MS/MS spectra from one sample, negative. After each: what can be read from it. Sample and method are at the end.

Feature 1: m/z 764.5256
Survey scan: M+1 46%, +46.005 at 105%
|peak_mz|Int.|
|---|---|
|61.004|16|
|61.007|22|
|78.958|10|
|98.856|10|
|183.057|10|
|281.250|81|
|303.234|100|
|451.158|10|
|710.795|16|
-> Likely formula C43H76NO8P ([M-H]-, ion C43H75NO8P-). Class: Glycerophospholipids. This scan alone may not settle the call. Observed at 10.0 min.

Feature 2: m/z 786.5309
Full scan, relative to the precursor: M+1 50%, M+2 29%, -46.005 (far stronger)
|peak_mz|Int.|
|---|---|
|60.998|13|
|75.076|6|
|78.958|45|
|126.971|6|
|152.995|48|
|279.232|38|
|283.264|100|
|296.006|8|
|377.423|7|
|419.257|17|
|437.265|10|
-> Ion formula C42H77NO10P-; adduct and structure open. This scan alone may not settle the call. Observed at 10.2 min.

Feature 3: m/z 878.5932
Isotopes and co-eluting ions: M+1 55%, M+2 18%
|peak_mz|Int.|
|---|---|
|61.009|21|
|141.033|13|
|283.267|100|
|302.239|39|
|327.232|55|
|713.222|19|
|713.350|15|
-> Peaks explained: 327.232 C15H36O5P-, 141.033 C3H10O4P-. Ion formula probably C49H85NO10P-. Observed at 10.2 min.

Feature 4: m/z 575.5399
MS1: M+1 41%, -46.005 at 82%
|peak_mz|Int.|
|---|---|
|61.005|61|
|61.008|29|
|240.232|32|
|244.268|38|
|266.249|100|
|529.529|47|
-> Reads as inorganic or metal-containing ion. This scan alone may not settle the call. Observed at 10.1 min.

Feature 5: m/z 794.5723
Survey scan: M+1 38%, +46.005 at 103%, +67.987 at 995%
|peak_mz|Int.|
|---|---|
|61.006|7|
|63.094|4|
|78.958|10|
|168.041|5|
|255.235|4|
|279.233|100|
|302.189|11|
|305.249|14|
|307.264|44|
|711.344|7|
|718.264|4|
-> Likely formula C45H82NO8P ([M-H]-, ion C45H81NO8P-). Class: Glycerophospholipids. This scan alone may not settle the call. Observed at 10.0 min.
Candidates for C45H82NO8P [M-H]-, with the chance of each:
PE-NMe2(20:3(5Z,8Z,11Z)/18:1(11Z)), CCCCCCC=CCCCCCCCCCC(=O)OC(COC(=O)CCCC=CCC=CCC=CCCCCCCCC)COP(=O)(O)OCCN(C)C: 0.18
PE-NMe2(18:1(11Z)/20:3(8Z,11Z,14Z)), CCCCCC=CCC=CCC=CCCCCCCC(=O)OC(COC(=O)CCCCCCCCCC=CCCCCCC)COP(=O)(O)OCCN(C)C: 0.15
not listed: 0.67

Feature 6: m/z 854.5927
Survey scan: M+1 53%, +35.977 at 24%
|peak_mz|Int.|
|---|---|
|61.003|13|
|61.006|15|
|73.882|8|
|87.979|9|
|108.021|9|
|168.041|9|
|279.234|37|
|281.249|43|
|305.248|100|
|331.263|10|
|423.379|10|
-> Ion formula C47H85NO10P-; adduct and structure open. Observed at 10.1 min.

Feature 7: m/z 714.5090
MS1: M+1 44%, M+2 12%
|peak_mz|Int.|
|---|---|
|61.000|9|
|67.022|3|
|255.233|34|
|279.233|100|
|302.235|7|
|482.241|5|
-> Ion formula probably C39H73NO8P-. Observed at 10.2 min.

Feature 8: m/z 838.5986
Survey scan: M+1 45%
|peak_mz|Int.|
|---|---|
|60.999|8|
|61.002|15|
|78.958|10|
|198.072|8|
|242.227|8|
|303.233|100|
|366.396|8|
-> Likely formula C46H84NO7P ([M+HCOO]-, ion C47H85NO9P-). Class: Glycerophospholipids. Observed at 10.2 min.

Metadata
Source: Mus musculus
Acquired on: Thermo Q Exactive HF-X Orbitrap
Extract: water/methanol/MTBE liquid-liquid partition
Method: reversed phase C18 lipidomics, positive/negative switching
Material: liver
Genotype: wild type
Strain: C57BL/6J
Sample metadata: chromatography: Reversed phase; Acquity BEH C18 (100 x 2.1mm, 1.7um)
Study: p53 K316P mutation results in increased liver triglyceride levels and increased rates of de novo lipogenesis.
Repository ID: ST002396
